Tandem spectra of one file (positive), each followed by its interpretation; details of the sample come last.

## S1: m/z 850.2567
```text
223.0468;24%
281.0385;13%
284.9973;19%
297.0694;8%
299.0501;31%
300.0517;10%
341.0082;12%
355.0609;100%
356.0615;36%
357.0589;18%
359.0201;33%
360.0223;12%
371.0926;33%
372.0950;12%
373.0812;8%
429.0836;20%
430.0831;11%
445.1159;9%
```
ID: Best ion formula, uncertain: C42H44NO18+. Another ion of the same compound would help confirm this. Confidence 0.82. RT = 453 s.
Peak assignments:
  223.0468 = C10H9NO5+•
  371.0926 = C23H15O5+
  429.0836 = C24H15NO7+•
  430.0831 = C13H20NO15+

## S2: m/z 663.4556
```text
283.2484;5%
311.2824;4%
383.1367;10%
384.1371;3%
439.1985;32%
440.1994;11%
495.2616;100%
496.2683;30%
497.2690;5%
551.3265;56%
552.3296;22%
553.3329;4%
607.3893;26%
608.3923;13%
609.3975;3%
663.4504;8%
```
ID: The ion is C42H64O4P+. A better scan would help confirm this. RT = 405 s

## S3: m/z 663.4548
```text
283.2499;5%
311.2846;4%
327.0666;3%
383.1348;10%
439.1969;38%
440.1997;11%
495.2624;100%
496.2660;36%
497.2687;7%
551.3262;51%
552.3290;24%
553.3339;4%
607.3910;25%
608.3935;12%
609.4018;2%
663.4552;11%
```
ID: The ion is C42H64O4P+. A better scan would help confirm this. RT = 403 s

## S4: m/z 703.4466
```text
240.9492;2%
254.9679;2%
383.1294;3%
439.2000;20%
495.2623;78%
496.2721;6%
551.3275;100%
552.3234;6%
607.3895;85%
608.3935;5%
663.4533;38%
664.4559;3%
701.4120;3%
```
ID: Best ion formula, uncertain: C42H65NaO5P+. Confidence 0.87. RT = 508 s.
Peak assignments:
  439.2000 = C24H33NaO4P+
  495.2623 = C28H41NaO4P+

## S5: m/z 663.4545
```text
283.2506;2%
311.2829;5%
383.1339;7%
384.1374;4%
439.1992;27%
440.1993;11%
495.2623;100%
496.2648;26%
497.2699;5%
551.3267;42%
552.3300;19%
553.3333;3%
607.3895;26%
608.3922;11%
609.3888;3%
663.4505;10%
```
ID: The ion is C42H64O4P+. A better scan would help confirm this. RT = 507 s

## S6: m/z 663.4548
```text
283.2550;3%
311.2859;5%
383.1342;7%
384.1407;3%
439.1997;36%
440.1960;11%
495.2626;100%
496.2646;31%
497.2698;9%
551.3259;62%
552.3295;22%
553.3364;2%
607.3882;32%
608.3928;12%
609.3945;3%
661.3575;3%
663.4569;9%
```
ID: The ion is C42H64O4P+. A better scan would help confirm this. RT = 505 s

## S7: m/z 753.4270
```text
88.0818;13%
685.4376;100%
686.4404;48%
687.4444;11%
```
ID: Tentative formulas, best first: C40H67O9P2+, score 0.15. RT = 500 s

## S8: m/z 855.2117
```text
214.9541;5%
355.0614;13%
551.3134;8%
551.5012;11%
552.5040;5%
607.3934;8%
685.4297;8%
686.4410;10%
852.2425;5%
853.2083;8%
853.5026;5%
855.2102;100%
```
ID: Best ion formula, uncertain: C42H40NaO18+. RT = 388 s

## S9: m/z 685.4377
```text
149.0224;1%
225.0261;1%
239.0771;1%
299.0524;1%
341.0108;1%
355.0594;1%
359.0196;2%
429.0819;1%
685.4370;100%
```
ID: Best ion formula, uncertain: C37H67O7P2+. A better scan would help confirm this. RT = 442 s

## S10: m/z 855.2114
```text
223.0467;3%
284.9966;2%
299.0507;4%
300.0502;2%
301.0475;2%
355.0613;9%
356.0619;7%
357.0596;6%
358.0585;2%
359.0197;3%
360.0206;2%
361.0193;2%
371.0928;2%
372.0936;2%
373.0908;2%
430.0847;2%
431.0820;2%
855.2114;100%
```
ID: Best ion formula, uncertain: C42H40NaO18+. A better scan would help confirm this. Confidence 0.83. RT = 456 s.
Peak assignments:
  301.0475 = C17H10NaO4+
  357.0596 = C18H13O8+
  361.0193 = C16H9O10+
  373.0908 = C19H17O8+
  855.2114 = C42H40NaO18+ (precursor)

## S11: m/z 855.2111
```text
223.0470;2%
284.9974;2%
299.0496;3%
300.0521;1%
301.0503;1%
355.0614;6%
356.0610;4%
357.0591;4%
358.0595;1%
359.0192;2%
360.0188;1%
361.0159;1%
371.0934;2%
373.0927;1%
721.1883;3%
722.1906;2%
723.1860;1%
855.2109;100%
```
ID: Best ion formula, uncertain: C42H40NaO18+. A better scan would help confirm this. Confidence 0.83. RT = 452 s.
Peak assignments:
  357.0591 = C16H14NaO8+
  361.0159 = C14H10NaO10+
  373.0927 = C19H17O8+
  721.1883 = C38H34NaO13+
  855.2109 = C42H40NaO18+ (precursor)

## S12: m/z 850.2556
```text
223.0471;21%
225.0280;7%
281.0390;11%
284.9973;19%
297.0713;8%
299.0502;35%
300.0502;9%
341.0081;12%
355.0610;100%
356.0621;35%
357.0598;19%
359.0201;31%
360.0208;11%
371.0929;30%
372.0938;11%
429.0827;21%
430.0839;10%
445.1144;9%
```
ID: Best ion formula, uncertain: C42H44NO18+. Another ion of the same compound would help confirm this. Confidence 0.78. RT = 458 s.
Peak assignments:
  223.0471 = C10H9NO5+•
  300.0502 = C15H10NO6+
  357.0598 = C18H13O8+
  429.0827 = C21H17O10+
  445.1144 = C22H21O10+

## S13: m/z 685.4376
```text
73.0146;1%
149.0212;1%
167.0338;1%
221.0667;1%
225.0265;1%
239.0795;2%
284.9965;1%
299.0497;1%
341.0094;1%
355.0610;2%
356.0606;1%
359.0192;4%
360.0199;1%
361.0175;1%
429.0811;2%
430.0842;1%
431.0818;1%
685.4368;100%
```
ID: Best ion formula, uncertain: C42H63NaO4P+. Another ion of the same compound would help confirm this. RT = 530 s

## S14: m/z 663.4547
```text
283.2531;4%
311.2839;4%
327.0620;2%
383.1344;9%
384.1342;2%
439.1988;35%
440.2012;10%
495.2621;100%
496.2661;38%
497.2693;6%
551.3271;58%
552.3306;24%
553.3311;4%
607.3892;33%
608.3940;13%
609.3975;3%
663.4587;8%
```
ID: The ion is C42H64O4P+. A better scan would help confirm this. RT = 398 s

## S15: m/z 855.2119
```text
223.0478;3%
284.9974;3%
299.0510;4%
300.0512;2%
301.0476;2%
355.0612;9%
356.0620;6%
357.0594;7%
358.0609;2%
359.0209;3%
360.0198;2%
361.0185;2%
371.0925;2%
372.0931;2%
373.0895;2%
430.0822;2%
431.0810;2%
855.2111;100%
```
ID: Best ion formula, uncertain: C42H40NaO18+. A better scan would help confirm this. Confidence 0.78. RT = 457 s.
Peak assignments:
  301.0476 = C17H10NaO4+
  357.0594 = C18H13O8+
  359.0209 = C11H12NaO12+
  361.0185 = C16H9O10+
  371.0925 = C23H15O5+
  373.0895 = C17H18NaO8+
  855.2111 = C42H40NaO18+ (precursor)

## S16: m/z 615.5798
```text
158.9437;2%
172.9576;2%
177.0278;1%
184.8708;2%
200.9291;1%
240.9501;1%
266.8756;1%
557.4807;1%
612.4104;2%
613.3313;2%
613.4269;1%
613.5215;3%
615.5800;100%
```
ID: Likely inorganic or metal-containing ion. Confidence 0.65. RT = 450 s

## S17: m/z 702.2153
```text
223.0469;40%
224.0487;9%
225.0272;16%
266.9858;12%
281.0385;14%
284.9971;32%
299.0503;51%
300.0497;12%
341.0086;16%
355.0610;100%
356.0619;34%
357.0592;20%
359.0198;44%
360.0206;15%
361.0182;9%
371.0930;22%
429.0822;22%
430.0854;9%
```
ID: Tentative formulas, best first: C32H36N3O15+, score 0.29. RT = 411 s

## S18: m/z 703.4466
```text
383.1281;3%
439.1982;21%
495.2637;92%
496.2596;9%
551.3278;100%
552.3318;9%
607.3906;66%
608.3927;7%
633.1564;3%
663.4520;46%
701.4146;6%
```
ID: Best ion formula, uncertain: C42H65NaO5P+. Confidence 0.87. RT = 507 s.
Peak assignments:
  495.2637 = C28H41NaO4P+

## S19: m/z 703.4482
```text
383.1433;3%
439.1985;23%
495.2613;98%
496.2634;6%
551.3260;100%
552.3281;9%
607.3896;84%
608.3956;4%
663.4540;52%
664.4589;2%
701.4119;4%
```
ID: Best ion formula, uncertain: C42H65NaO5P+. Confidence 0.87. RT = 505 s.
Peak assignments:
  551.3260 = C32H49NaO4P+
  663.4540 = C42H64O4P+ (loss of HNaO)

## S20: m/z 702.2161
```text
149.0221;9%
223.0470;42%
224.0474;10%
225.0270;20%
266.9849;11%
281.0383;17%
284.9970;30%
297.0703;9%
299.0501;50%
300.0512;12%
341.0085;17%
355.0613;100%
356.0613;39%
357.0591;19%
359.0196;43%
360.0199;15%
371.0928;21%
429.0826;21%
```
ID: Tentative formulas, best first: C32H36N3O15+, score 0.09. RT = 412 s

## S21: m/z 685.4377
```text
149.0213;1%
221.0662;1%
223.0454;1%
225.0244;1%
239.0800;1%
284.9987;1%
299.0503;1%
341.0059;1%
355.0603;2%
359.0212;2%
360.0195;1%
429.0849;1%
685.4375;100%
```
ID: Best ion formula, uncertain: C42H63NaO4P+. Another ion of the same compound would help confirm this. RT = 446 s

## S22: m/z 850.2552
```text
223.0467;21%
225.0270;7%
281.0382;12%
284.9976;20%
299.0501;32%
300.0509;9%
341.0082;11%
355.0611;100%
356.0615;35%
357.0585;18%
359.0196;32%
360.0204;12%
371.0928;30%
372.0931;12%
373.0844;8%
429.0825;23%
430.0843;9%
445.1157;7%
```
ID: Best ion formula, uncertain: C42H44NO18+. Another ion of the same compound would help confirm this. Confidence 0.80. RT = 456 s.
Peak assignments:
  223.0467 = C10H9NO5+•
  372.0931 = C15H18NO10+
  429.0825 = C21H17O10+

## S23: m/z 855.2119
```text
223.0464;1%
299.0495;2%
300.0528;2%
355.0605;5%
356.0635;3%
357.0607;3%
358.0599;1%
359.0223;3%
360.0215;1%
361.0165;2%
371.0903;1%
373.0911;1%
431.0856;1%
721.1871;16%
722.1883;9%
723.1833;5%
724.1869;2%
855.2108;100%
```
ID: Best ion formula, uncertain: C42H40NaO18+. A better scan would help confirm this. Confidence 0.83. RT = 451 s.
Peak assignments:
  357.0607 = C18H13O8+
  359.0223 = C11H12NaO12+
  361.0165 = C14H10NaO10+
  373.0911 = C19H17O8+
  721.1871 = C38H34NaO13+
  855.2108 = C42H40NaO18+ (precursor)

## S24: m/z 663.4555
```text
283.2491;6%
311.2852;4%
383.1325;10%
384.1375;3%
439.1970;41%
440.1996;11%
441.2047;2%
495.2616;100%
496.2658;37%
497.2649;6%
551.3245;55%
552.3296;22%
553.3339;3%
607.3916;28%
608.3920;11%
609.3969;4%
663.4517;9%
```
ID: Best ion formula, uncertain: C42H64O4P+. Another ion of the same compound would help confirm this. RT = 401 s

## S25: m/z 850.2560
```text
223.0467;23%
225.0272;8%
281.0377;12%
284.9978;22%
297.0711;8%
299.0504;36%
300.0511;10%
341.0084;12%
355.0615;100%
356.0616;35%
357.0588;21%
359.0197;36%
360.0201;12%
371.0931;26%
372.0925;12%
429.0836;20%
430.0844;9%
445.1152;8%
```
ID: Best ion formula, uncertain: C42H44NO18+. Another ion of the same compound would help confirm this. RT = 459 s

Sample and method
Mass spectrometer: impact HD
This injection: run type: pooled QC
Project: Human Skin Microbiome Isolates
